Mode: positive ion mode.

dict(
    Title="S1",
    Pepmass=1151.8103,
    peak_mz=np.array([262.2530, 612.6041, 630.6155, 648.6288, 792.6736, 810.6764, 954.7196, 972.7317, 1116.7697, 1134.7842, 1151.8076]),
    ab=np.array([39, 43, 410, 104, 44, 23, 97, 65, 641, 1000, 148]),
    annotation=["", "", "", "C42H82NO3+", "C48H90NO7+", "", "", "C54H102NO13+", "", "C60H112NO18+ loss of NH3", "C60H115N2O18+ precursor"]
)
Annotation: [M+NH4]+ of C60H111NO18; a weak lead is iGb3Cer d18:1/24:1, CCCCCCCCC=CCCCCCCCCCCCCCC(=O)NC(COC1OC(CO)C(OC2OC(CO)C(O)C(OC3OC(CO)C(O)C(O)C3O)C2O)C(O)C1O)C(O)C=CCCCCCCCCCCCCC or something close to it. Class: Sphingolipids. RT 456 s.
Ranked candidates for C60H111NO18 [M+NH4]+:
  CCCCCCCCC=CCCCCCCCCCCCCCC(=O)NC(COC1OC(CO)C(OC2OC(CO)C(OC3OC(CO)C(O)C(O)C3O)C(O)C2O)C(O)C1O)C(O)C=CCCCCCCCCCCCCC: 11%
  iGb3Cer d18:1/24:1, CCCCCCCCC=CCCCCCCCCCCCCCC(=O)NC(COC1OC(CO)C(OC2OC(CO)C(O)C(OC3OC(CO)C(O)C(O)C3O)C2O)C(O)C1O)C(O)C=CCCCCCCCCCCCCC: 5%
  CCCCCCCCCC=CC(O)C(COC1OC(CO)C(OC2OC(CO)C(OC3OC(CO)C(O)C(O)C3O)C(O)C2O)C(O)C1O)NC(=O)CCCCCCCCCCCCCCCC=CCCCCCCCCCC: 5%
  CCCCCCCC=CC(O)C(COC1OC(CO)C(OC2OC(CO)C(OC3OC(CO)C(O)C(O)C3O)C(O)C2O)C(O)C1O)NC(=O)CCCCCCCCCCCCCCCCCC=CCCCCCCCCCC: 5%
  CCCCCC=CC(O)C(COC1OC(CO)C(OC2OC(CO)C(OC3OC(CO)C(O)C(O)C3O)C(O)C2O)C(O)C1O)NC(=O)CCCCCCCCCCCCCCCCCCCC=CCCCCCCCCCC: 4%
  none of these: 70%

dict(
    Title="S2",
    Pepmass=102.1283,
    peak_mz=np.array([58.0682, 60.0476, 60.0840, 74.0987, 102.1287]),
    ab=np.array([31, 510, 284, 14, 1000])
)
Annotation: Ion formula probably C6H16N+. RT 449 s.

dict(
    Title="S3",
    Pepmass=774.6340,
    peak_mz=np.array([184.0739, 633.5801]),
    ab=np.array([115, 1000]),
    annotation=["", "C41H77O4+"]
)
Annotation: A weak lead: PC O-36:1, C44H88NO7P, [M+H]+. This scan alone may not settle the call. RT 475 s.

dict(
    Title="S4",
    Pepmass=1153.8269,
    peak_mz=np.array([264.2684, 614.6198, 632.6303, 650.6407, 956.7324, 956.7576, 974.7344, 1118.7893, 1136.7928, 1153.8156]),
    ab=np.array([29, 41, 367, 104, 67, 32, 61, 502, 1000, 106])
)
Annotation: Ion formula C60H117N2O18+; adduct and structure open. RT 477 s.

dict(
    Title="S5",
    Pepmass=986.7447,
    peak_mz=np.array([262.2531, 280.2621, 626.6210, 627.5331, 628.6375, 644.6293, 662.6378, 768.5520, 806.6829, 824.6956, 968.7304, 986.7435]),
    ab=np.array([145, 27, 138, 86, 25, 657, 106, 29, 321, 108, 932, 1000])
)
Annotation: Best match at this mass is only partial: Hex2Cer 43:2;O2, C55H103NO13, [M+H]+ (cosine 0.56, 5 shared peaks). Precursor loses C6H10O5 to 824.6956, C6H12O6 to 806.6829. RT 476 s.

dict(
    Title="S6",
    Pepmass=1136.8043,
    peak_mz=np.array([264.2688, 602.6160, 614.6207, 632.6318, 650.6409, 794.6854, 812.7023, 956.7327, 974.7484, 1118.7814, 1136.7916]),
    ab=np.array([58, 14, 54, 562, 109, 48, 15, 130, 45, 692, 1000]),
    annotation=["C18H34N+", "", "", "C42H82NO2+", "C46H82O+•", "C48H92NO7+", "", "", "C54H104NO13+", "", "C60H114NO18+ precursor"]
)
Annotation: Ion formula C60H114NO18+; adduct and structure open. RT 476 s.

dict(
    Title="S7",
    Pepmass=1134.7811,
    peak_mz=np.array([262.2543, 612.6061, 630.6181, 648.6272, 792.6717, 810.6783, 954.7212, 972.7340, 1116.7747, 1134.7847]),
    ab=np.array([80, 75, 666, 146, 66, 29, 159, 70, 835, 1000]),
    annotation=["C18H32N+", "", "C42H80NO2+", "C42H82NO3+", "C48H90NO7+", "", "C54H100NO12+", "C54H102NO13+", "C60H110NO17+ loss of H2O", "C60H112NO18+ precursor"]
)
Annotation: Ion C60H112NO18+, likely [M+H]+ of C60H111NO18; structure open. RT 456 s.
Ranked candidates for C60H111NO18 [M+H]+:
  CCCCCCCCCC=CCCC=CC(O)C(COC1OC(CO)C(OC2OC(CO)C(OC3OC(CO)C(O)C(O)C3O)C(O)C2O)C(O)C1O)NC(=O)CCCCCCCCCCCCCCCCCCCCCCC: 13%
  CCCCCCCCCCCCCCCCCCCCCCCCCCCCCC=CCCC=CC(O)C(COC1OC(CO)C(OC2OC(CO)C(OC3OC(CO)C(O)C(O)C3O)C(O)C2O)C(O)C1O)NC(=O)CCC: 9%
  CCCC=CCCC=CC(O)C(COC1OC(CO)C(OC2OC(CO)C(OC3OC(CO)C(O)C(O)C3O)C(O)C2O)C(O)C1O)NC(=O)CCCCCCCCCCCCCCCCCCCCCCCCCCCCC: 5%
  iGb3Cer d18:1/24:1, CCCCCCCCC=CCCCCCCCCCCCCCC(=O)NC(COC1OC(CO)C(OC2OC(CO)C(O)C(OC3OC(CO)C(O)C(O)C3O)C2O)C(O)C1O)C(O)C=CCCCCCCCCCCCCC: 4%
  CCCCCCCCCCCCCCCCCCCCCCCCCCCCC=CCCC=CC(O)C(COC1OC(CO)C(OC2OC(CO)C(OC3OC(CO)C(O)C(O)C3O)C(O)C2O)C(O)C1O)NC(=O)CCCC: 4%
  none of these: 65%

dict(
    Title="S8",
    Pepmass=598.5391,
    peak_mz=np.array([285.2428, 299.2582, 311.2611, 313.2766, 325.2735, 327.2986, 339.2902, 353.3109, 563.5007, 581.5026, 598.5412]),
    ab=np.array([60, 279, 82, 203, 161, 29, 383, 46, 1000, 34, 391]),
    annotation=["C17H33O3+", "C18H35O3+", "", "C22H35N+•", "C20H37O3+", "", "C21H39O3+", "", "", "", "C36H72NO5+ precursor"]
)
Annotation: Ion formula C36H72NO5+; adduct and structure open. RT 457 s.

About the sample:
Organism: Mus musculus
Sample: genotype: db/m; enos background: +/+; material: kidney; health: control
Project: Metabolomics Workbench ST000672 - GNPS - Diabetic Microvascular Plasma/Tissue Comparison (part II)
